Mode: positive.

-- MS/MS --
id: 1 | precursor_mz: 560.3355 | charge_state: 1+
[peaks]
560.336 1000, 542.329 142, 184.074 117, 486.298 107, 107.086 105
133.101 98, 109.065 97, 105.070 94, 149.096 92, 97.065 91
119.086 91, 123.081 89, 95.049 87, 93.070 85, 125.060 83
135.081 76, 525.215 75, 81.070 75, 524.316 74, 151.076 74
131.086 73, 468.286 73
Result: Ion formula probably C28H51NO8P+. This spectrum alone may not be enough to confirm it. Confidence 0.55. RT 7.3 min.
Annotated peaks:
560.336 C28H51NO8P+ (precursor)
486.298 C25H45NO6P+ loss of C3H6O2
184.074 C5H15NO4P+
151.076 C9H11O2+
149.096 C10H13O+
135.081 C9H11O+
133.101 C10H13+
131.086 C10H11+
125.060 C7H9O2+
123.081 C8H11O+
119.086 C9H11+
109.065 C7H9O+
107.086 C8H11+
105.070 C8H9+
97.065 C6H9O+
95.049 C6H7O+
93.070 C7H9+
81.070 C6H9+

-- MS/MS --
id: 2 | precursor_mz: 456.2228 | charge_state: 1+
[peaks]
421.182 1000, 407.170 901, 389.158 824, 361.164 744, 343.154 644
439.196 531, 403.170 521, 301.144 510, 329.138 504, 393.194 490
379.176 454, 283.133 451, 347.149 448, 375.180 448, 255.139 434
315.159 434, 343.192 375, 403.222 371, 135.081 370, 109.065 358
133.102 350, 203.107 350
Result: C22H34NO9+; most likely C22H30O9 as [M+NH4]+. No structure assigned. Confidence 0.97. RT 7.4 min.
Annotated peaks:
439.196 C22H31O9+ loss of NH3
407.170 C21H27O8+ loss of CH7NO
379.176 C20H27O7+ loss of C2H7NO2
375.180 C21H27O6+ loss of CH7NO3
361.164 C20H25O6+ loss of C2H9NO3
347.149 C19H23O6+
343.192 C21H27O4+
343.154 C20H23O5+
329.138 C19H21O5+
315.159 C19H23O4+
203.107 C13H15O2+
135.081 C9H11O+
133.102 C10H13+
109.065 C7H9O+

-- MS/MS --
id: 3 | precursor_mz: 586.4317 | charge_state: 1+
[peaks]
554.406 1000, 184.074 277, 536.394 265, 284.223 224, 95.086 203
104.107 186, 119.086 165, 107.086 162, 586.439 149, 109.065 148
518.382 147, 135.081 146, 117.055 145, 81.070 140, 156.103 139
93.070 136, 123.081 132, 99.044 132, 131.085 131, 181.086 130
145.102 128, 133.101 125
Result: C32H60NO8+; most likely C32H59NO8 as [M+H]+. No structure assigned. This scan alone may not settle the call. Confidence 0.79. RT 7.4 min.
Annotated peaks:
586.439 C32H60NO8+ (precursor)
554.406 C31H56NO7+ loss of CH4O
536.394 C31H54NO6+ loss of CH6O2
284.223 C16H30NO3+
184.074 C9H12O4+•
181.086 C10H13O3+
156.103 C8H14NO2+
145.102 C11H13+
135.081 C9H11O+
133.101 C10H13+
131.085 C10H11+
123.081 C8H11O+
119.086 C9H11+
117.055 C5H9O3+
109.065 C7H9O+
107.086 C8H11+
104.107 C5H14NO+
99.044 C5H7O2+
95.086 C7H11+
93.070 C7H9+
81.070 C6H9+

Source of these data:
Source given for the study: Ocean Environmental Samples
Mass spectrometer: Q Exactive
Sample: method: Q Exactive
Dataset: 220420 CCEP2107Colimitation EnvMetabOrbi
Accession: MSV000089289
